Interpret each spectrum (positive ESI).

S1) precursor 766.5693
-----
184.016 = 100% = C7H7NO3P+
623.582 = 3%
624.641 = 12%
625.590 = 33% = C43H77O2+
-----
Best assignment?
A weak lead: PC 36:3, C44H82NO8P, [M+H-H2O]+. RT 52.8 min.

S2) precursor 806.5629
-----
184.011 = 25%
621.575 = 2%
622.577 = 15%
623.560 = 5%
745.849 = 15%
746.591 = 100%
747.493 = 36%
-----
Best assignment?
Best ion formula, uncertain: C46H81NO8P+. RT 52.8 min.

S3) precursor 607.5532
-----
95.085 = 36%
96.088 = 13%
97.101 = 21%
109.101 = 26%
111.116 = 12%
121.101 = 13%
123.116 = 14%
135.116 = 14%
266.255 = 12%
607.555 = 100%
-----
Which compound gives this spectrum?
Best ion formula, uncertain: C39H73O4+. What was isolated is the M+2 isotope of that ion. RT 52.8 min.

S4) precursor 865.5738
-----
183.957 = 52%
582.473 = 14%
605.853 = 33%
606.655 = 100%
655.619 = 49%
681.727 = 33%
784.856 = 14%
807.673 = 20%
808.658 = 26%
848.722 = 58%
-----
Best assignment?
Best ion formula, uncertain: C45H86O13P+. This ion alone may not settle the call. Some main peaks are unassigned, so the spectrum may be mixed. RT 52.9 min.

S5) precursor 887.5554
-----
265.005 = 2%
282.985 = 100%
603.373 = 3%
605.634 = 39%
627.624 = 42% = C40H83O4+
645.600 = 6% = C39H81O6+
-----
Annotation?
Likely the lipid PI 36:1 (C45H85O13P, [M+Na]+). This scan alone may not settle the call. RT 53.0 min.

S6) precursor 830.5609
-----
146.982 = 61% = C2H5NaO4P+
184.073 = 5%
339.289 = 3%
515.252 = 4%
625.518 = 25%
647.500 = 100%
648.505 = 4%
771.493 = 13% = C43H73NaO8P+ (C3H9N lost)
830.565 = 3% = precursor
-----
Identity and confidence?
C46H82NNaO8P+; most likely C46H82NO8P as [M+Na]+. No structure assigned. Likely class: Glycerophospholipids. RT 53.2 min.

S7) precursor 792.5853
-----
183.976 = 100%
607.636 = 5%
649.601 = 5%
650.624 = 22% = C45H80NO+
651.578 = 58%
-----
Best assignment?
Best ion formula, uncertain: C46H83NO7P+. RT 53.2 min.

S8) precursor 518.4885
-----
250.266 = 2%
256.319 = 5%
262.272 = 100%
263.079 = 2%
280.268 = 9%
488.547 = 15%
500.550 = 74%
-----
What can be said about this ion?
Composition C34H64NO2+; not identified further. This scan alone may not settle the call. Some main peaks are unassigned, so the spectrum may be mixed. RT 53.3 min.

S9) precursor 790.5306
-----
95.085 = 4%
109.101 = 3%
184.073 = 23% = C5H15NO4P+
265.252 = 6% = C18H33O+
339.289 = 5% = C21H39O3+
354.278 = 3%
385.273 = 3%
605.549 = 17% = C39H73O4+
649.518 = 100% = C43H69O4+
650.525 = 4%
-----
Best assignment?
Best ion formula, uncertain: C45H77NO8P+. This scan alone may not settle the call. RT 53.3 min.

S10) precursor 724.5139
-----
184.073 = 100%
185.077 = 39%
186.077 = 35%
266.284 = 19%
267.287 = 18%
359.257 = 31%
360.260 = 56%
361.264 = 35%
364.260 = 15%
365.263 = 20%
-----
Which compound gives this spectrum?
Best ion formula, uncertain: C41H73NO7P+. Likely class: Glycerophospholipids. What was isolated is the M+2 isotope of that ion. RT 53.3 min.

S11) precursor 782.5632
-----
183.976 = 100%
598.522 = 5%
599.525 = 2%
721.543 = 4%
722.528 = 37%
723.516 = 15% = C41H74NO7P+•
-----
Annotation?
C44H81NO8P+; most likely C44H80NO8P as [M+H]+. No structure assigned. Likely class: Glycerophospholipids. This scan alone may not settle the call. RT 53.4 min.

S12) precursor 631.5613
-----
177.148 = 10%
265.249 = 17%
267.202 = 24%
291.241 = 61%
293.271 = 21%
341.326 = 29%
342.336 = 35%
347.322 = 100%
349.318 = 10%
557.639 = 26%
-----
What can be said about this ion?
Best ion formula, uncertain: C41H75O4+. This scan alone may not settle the call. Some main peaks are unassigned, so the spectrum may be mixed. RT 53.4 min.

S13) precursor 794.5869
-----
183.979 = 100%
184.946 = 24%
185.979 = 8% = C2H5NO7P+
609.639 = 5%
611.509 = 3%
651.556 = 11% = C40H75O6+
652.604 = 7%
653.591 = 45%
712.665 = 11%
735.602 = 4%
-----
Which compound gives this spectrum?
Best ion formula, uncertain: C42H85NO10P+. This scan alone may not settle the call. RT 53.4 min.

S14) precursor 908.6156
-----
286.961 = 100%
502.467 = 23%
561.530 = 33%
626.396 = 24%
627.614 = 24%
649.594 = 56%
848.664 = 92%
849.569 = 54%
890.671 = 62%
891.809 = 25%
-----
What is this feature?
Best ion formula, uncertain: C47H91NO13P+. This scan alone may not settle the call. RT 53.4 min.

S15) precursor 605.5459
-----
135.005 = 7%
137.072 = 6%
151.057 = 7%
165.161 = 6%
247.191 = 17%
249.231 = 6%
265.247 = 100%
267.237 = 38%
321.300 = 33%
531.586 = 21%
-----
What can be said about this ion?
Best ion formula, uncertain: C39H73O4+. RT 53.5 min.

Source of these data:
Species: Homo sapiens
Acquired on: LTQ Orbitrap Velos
Study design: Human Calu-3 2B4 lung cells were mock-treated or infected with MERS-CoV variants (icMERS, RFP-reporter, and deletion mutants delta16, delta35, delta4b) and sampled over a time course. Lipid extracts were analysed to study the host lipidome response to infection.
Run details: method: lipidomics, positive mode; material: Calu-3 2B4 cells; time: 3 hours; treatment: MERS-CoV delta16 mutant infection
Data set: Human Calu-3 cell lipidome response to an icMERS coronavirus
